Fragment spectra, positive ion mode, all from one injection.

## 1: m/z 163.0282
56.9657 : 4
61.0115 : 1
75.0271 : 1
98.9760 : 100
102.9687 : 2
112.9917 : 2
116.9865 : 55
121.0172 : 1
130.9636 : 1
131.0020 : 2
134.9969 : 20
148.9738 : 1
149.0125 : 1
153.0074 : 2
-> Reads as inorganic or metal-containing ion. (p = 0.80). RT = 158 s

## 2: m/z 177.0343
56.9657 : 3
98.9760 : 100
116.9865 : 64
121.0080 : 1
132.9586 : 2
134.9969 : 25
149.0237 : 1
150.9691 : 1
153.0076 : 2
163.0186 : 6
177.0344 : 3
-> Probably not a sample metabolite as such: calcium adduct ion, CaC7H9N2O+. (p = 0.73). RT = 158 s

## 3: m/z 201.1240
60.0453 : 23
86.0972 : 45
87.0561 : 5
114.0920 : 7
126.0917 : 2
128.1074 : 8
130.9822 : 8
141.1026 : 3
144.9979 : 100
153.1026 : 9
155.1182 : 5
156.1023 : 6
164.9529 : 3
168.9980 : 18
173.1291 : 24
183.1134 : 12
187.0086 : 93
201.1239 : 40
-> Neutral losses: H2O to 183.1134, CO to 173.1291. Tentative composition C9H17N2O3+. This spectrum alone may not be enough to confirm it. Much of the strong signal is not assigned to this ion. RT = 163 s

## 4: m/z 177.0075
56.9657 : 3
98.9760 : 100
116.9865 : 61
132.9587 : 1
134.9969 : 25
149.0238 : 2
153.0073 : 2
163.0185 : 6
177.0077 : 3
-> Probably not a sample metabolite as such: calcium adduct ion, CaC4H9O5+. (p = 0.91). RT = 164 s

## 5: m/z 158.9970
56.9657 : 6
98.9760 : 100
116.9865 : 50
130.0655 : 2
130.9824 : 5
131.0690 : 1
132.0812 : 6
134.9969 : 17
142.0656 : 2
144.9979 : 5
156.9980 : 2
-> Reads as inorganic or metal-containing ion. (p = 0.80). RT = 164 s

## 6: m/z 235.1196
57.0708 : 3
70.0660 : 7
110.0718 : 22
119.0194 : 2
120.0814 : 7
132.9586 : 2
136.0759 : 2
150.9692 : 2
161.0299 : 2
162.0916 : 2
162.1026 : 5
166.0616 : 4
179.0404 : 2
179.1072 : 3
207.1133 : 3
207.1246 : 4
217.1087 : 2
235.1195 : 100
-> Neutral losses: CO to 207.1246. Likely Cyclo(his-pro), O=C1C(Cc2cnc[nH]2)N=C(O)C2CCCN12 (C11H14N4O2, [M+H]+). (p = 0.77). RT = 166 s.
Structure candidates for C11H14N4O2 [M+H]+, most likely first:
Cyclo(his-pro), O=C1C(Cc2cnc[nH]2)N=C(O)C2CCCN12 0.77
CC=CC1NC(=O)C(Cc2cnc[nH]2)NC1=O (in silico) 0.03
something else 0.20

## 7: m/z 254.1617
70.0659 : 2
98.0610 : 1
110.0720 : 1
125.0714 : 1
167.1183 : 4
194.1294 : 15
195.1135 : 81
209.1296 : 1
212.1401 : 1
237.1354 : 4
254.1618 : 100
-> Main product ions: 195.1135 C10H15N2O2+, 194.1294 C10H16N3O+, 167.1183 C9H15N2O+. [M+H]+ of C11H19N5O2; a weak lead is Verpacamide A, NC(N)=NCCCC1NC(=O)C2CCCN2C1=O or something close to it. Class: Carboxylic acids and derivatives. (p = 0.60). RT = 167 s.
Structure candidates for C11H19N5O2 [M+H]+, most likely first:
Verpacamide A, NC(N)=NCCCC1NC(=O)C2CCCN2C1=O 0.60
something else 0.40

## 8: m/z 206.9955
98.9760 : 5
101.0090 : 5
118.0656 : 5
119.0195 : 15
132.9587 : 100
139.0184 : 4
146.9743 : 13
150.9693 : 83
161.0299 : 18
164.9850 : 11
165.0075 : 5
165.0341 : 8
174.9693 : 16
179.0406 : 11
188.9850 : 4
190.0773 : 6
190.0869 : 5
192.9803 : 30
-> Neutral losses: CH4O to 174.9693, C2H2O to 164.9850, C2H4O2 to 146.9743. RT = 167 s

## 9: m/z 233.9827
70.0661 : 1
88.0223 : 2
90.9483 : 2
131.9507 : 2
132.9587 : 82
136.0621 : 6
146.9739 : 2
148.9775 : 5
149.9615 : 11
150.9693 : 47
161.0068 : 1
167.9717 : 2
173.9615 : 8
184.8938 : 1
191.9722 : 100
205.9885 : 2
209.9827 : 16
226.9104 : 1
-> Reads as inorganic or metal-containing ion. (p = 0.80). RT = 168 s

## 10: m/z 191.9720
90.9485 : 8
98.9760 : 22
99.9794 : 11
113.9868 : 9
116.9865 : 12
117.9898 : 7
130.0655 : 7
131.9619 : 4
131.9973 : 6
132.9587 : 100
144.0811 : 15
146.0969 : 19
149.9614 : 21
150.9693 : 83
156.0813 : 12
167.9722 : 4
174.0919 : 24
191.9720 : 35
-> Probably not a sample metabolite as such: iron adduct ion, FeC4H8O5+. (p = 0.80). RT = 168 s

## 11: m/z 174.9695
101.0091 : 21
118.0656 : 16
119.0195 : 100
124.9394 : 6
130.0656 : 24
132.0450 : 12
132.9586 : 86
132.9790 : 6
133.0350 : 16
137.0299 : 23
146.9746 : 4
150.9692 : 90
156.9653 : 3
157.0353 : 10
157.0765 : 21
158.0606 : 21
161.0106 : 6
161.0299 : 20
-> Probably not a sample metabolite as such: iron adduct ion, FeC4H7O4+. (p = 0.69). RT = 169 s

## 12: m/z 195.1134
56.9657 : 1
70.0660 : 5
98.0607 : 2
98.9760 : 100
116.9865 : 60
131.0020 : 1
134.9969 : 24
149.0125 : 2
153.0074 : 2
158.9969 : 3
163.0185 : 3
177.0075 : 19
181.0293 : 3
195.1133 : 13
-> Tentative composition C10H15N2O2+. Much of the strong signal is not assigned to this ion. RT = 171 s

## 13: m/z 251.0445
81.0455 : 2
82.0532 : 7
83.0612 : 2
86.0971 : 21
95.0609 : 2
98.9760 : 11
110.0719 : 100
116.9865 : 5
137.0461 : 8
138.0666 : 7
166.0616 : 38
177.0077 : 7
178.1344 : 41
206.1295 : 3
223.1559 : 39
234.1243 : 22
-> Fragments with one fitting formula: 137.0461 C5H5N4O+, 110.0719 C5H8N3+, 86.0971 C5H12N+. Commonly read as 110.0719 (histidine immonium), 86.0971 (leucine or isoleucine immonium), though other structures fit. RT = 171 s

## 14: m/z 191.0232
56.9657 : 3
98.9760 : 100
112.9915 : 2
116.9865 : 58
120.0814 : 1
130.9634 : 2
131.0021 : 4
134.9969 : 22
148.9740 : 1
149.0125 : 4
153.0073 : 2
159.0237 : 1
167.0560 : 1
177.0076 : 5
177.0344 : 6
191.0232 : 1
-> Probably not a sample metabolite as such: calcium adduct ion, CaC5H11O5+. (p = 0.88). RT = 172 s

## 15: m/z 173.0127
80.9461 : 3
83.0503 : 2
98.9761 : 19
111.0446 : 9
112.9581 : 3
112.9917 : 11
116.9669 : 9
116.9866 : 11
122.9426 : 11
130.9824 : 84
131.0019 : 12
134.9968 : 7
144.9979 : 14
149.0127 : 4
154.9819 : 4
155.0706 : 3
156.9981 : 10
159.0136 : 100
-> Neutral losses: C2H2O to 131.0019, C2H4O2 to 112.9917. RT = 173 s

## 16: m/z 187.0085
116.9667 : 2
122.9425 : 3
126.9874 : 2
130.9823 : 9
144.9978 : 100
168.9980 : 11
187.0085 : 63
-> Reads as inorganic or metal-containing ion. This scan alone may not settle the call. (p = 0.78). RT = 173 s

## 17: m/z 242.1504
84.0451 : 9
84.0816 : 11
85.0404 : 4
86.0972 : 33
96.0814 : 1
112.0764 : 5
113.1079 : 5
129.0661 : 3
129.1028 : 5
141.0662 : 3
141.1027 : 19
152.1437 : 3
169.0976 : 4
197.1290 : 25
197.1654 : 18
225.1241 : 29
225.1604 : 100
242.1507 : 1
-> Neutral losses: NH3 to 225.1241, CH3NO to 197.1290. Likely formula C11H19N3O3 ([M+H]+, ion C11H20N3O3+). RT = 173 s

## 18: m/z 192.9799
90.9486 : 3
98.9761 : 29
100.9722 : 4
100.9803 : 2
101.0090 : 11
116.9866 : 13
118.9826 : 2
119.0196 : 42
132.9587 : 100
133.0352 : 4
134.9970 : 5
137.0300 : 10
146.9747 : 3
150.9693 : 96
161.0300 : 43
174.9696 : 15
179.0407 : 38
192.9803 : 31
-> Probably not a sample metabolite as such: iron adduct ion, FeC4H9O5+. (p = 0.91). RT = 173 s

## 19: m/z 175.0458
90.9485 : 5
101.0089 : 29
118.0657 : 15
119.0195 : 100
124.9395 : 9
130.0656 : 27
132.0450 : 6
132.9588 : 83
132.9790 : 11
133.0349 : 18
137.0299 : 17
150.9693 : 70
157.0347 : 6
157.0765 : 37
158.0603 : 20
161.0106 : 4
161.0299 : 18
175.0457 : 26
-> Reads as inorganic or metal-containing ion. This scan alone may not settle the call. (p = 0.78). RT = 174 s

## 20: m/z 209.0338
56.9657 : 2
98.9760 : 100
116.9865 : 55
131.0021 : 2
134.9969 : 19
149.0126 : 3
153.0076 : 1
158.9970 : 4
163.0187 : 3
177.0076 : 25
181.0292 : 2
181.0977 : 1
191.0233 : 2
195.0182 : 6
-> Probably not a sample metabolite as such: calcium adduct ion, CaC5H13O6+. (p = 0.86). RT = 176 s

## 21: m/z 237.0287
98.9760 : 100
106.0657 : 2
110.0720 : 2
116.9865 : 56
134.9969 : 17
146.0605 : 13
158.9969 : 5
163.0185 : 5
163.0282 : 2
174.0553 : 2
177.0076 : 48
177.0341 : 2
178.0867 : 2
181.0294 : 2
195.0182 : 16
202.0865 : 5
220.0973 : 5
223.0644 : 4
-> Probably not a sample metabolite as such: calcium adduct ion, CaC7H12NO4Na+. (p = 0.77). RT = 176 s

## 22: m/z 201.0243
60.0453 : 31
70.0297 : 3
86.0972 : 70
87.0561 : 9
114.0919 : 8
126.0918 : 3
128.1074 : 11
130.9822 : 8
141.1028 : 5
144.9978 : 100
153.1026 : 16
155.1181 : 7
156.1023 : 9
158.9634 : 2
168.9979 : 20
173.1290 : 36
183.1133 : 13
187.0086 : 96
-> Neutral losses: CH4O to 168.9979. RT = 176 s

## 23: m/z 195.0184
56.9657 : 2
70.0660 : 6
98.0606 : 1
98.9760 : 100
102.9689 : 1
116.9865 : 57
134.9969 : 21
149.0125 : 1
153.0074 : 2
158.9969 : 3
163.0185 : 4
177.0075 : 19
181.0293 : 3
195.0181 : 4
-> Probably not a sample metabolite as such: calcium adduct ion, CaC4H11O6+. (p = 0.76). RT = 177 s

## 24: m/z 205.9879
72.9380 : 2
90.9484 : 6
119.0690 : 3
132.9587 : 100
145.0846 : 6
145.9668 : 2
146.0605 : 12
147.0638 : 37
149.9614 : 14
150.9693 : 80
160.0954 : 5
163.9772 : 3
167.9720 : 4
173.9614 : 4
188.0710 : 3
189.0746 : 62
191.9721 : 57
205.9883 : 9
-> Probably not a sample metabolite as such: iron adduct ion, FeC5H10O5+. (p = 0.94). RT = 177 s

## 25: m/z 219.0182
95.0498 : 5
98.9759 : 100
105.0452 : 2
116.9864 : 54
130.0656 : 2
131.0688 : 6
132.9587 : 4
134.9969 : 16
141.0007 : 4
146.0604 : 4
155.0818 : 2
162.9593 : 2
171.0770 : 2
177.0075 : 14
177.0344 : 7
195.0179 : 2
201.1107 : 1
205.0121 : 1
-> Neutral losses: C2H2O to 177.0075. Formula candidates: C4H13O6P2+ (score 0.28, explains 34%). RT = 178 s

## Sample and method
Organism: Pseudomonas putida
MS platform: Q Exactive
Study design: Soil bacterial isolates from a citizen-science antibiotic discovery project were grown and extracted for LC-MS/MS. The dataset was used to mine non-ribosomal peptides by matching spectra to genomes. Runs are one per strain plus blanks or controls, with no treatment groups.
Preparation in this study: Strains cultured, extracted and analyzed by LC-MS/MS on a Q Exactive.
Sample: strain: PC2
Title: Tiny Earth JGI strains Batch 1
